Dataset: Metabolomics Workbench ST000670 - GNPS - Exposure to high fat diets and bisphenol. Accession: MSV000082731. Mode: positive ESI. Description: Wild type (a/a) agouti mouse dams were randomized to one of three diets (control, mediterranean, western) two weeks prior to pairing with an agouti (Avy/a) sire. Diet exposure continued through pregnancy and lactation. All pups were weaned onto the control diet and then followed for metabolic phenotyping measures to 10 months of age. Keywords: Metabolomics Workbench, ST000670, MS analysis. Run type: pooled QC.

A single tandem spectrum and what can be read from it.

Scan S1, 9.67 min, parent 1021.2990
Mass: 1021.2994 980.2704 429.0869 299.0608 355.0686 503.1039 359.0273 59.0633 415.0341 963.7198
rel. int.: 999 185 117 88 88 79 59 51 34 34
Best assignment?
Likely siloxane background ion. Estimated probability 0.95.
